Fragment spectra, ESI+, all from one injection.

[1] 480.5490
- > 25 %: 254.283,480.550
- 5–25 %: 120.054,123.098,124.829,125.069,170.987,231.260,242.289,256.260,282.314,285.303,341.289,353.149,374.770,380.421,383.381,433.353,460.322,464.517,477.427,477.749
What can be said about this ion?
Best ion formula, uncertain: C33H70N+. This scan alone may not settle the call. Retention time: 9.9 min.

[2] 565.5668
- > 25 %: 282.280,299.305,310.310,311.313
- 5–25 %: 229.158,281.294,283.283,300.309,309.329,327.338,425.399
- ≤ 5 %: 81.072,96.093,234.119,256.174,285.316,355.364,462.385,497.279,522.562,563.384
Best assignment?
[M+H]+ of C36H72N2O2; probably N-[2-(hexadecanoylamino)ethyl]octadecanamide, CCCCCCCCCCCCCCCCCC(=O)NCCNC(=O)CCCCCCCCCCCCCCC or a near isomer. Class: Fatty Acyls. Estimated probability 0.75. Retention time: 10.2 min.
Candidates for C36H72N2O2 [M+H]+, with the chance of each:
- N-[2-(hexadecanoylamino)ethyl]octadecanamide, CCCCCCCCCCCCCCCCCC(=O)NCCNC(=O)CCCCCCCCCCCCCCC: 0.75
- other: 0.25
Peak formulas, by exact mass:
- 281.294: C18H37N2+
- 282.280: C18H36NO+
- 285.316: C19H41O+
- 299.305: C18H39N2O+
- 309.329: C20H41N2+
- 310.310: C20H40NO+
- 327.338: C20H43N2O+
- 522.562: C35H72NO+

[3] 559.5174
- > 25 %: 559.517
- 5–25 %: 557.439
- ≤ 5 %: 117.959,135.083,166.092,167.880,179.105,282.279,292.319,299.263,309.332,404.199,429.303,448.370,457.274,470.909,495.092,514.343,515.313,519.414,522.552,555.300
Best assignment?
Best ion formula, uncertain: C34H68N2NaO2+. This ion alone may not settle the call. Retention time: 10.4 min.

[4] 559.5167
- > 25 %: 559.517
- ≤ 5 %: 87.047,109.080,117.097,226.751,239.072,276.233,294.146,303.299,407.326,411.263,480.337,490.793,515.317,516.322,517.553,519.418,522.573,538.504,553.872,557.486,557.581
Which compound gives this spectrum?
Best ion formula, uncertain: C34H68N2NaO2+. This ion alone may not settle the call. Retention time: 10.5 min.

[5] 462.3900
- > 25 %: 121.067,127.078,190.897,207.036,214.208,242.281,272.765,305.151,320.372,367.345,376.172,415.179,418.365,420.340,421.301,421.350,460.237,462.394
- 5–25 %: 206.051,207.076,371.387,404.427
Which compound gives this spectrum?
Best ion formula, uncertain: C27H53NNaO3+. This ion alone may not settle the call. Much of the strong signal is not assigned to this ion. Retention time: 10.5 min.

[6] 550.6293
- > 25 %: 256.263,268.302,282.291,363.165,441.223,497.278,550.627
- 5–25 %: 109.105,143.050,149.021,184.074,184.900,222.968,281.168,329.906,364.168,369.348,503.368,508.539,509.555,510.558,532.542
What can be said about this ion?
Best ion formula, uncertain: C38H80N+. Much of the strong signal is not assigned to this ion. Retention time: 10.6 min.

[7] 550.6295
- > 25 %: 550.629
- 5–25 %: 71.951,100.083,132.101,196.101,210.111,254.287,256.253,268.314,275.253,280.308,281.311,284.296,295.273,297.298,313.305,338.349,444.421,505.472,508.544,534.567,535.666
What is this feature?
Best ion formula, uncertain: C38H80N+. Much of the strong signal is not assigned to this ion. Retention time: 10.7 min.

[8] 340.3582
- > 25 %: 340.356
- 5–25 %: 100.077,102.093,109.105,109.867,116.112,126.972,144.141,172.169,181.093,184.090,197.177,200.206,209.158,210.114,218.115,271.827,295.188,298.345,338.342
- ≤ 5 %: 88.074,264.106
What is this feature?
Best ion formula, uncertain: C22H46NO+. This scan alone may not settle the call. Retention time: 10.7 min.

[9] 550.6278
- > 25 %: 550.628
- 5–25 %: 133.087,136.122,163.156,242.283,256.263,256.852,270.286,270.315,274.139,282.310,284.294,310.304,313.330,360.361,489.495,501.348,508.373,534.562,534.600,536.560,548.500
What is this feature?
Best ion formula, uncertain: C38H80N+. Much of the strong signal is not assigned to this ion. Retention time: 10.8 min.

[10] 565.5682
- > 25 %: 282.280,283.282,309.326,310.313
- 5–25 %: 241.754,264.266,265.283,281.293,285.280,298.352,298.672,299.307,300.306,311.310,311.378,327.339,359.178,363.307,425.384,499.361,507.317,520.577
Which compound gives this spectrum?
Best ion formula, uncertain: C36H73N2O2+. Estimated probability 0.57. Retention time: 10.8 min.
Candidates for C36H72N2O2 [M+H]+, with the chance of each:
- N-[2-(hexadecanoylamino)ethyl]octadecanamide, CCCCCCCCCCCCCCCCCC(=O)NCCNC(=O)CCCCCCCCCCCCCCC: 0.20
- N-[4-(hexadecanoylamino)butyl]hexadecanamide, CCCCCCCCCCCCCCCC(=O)NCCCCNC(=O)CCCCCCCCCCCCCCC: 0.07
- other: 0.73
Peak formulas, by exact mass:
- 281.293: C18H37N2+
- 282.280: C18H36NO+
- 285.280: C18H37O2+
- 299.307: C18H39N2O+
- 309.326: C20H41N2+
- 310.313: C20H40NO+
- 327.339: C20H43N2O+

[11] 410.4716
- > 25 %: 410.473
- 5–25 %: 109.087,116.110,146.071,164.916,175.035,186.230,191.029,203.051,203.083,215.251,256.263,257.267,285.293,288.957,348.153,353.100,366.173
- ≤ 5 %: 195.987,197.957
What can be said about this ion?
Best ion formula, uncertain: C28H60N+. This scan alone may not settle the call. Retention time: 11.4 min.

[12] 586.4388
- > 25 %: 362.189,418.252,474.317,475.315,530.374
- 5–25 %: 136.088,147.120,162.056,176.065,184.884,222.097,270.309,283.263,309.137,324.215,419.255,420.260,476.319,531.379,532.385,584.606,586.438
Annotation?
C36H61NO3P+; most likely C36H60NO3P as [M+H]+. No structure assigned. Class: Benzene and substituted derivatives. This scan alone may not settle the call. Estimated probability 0.77. Retention time: 11.7 min.
Candidates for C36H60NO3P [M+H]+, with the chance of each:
- CCCCN(CCCC)P(=O)(Oc1ccc(C(C)(C)C)cc1C(C)(C)C)Oc1ccc(C(C)(C)C)cc1C(C)(C)C (in silico): 0.09
- CC(C)(C)c1cc(C(C)(C)C)c(OP(N)(=O)Oc2c(C(C)(C)C)cc(C(C)(C)C)cc2C(C)(C)C)c(C(C)(C)C)c1 (in silico): 0.03
- other: 0.88
Peak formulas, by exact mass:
- 362.189: C20H29NO3P+
- 418.252: C24H37NO3P+
- 474.317: C28H45NO3P+
- 530.374: C32H53NO3P+
- 586.438: precursor

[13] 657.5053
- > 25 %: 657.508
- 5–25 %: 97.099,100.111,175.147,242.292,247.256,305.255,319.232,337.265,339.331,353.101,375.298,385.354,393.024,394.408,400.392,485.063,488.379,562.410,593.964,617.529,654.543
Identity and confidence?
Best ion formula, uncertain: C39H70NaO6+. This spectrum alone may not be enough to confirm it. Much of the strong signal is not assigned to this ion. Retention time: 11.9 min.

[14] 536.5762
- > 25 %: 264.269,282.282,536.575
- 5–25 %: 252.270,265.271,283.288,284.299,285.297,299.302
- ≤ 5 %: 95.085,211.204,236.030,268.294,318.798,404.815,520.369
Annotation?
C36H74NO+; most likely C36H73NO as [M+H]+. No structure assigned. This scan alone may not settle the call. Estimated probability 0.79. Retention time: 12.9 min.
Candidates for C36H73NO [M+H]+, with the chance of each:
- N-octadecyloctadecanamide, CCCCCCCCCCCCCCCCCCNC(=O)CCCCCCCCCCCCCCCCC: 0.36
- 16-methyl-N-(16-methylheptadecyl)heptadecanamide, CC(C)CCCCCCCCCCCCCCCNC(=O)CCCCCCCCCCCCCCC(C)C: 0.07
- other: 0.57
Peak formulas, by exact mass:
- 95.085: C7H11+
- 211.204: C14H27O+
- 252.270: C17H34N+
- 264.269: C18H34N+
- 536.575: precursor

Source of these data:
Study organism: Homo sapiens
Instrument: maXis
Preparation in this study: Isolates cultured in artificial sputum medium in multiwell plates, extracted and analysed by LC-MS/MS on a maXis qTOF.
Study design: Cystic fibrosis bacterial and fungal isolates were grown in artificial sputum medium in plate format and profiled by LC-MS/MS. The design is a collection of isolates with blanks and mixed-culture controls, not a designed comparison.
Medium: artificial sputum medium
Material: culture
Dataset: CF Strains ASM Media
Accession: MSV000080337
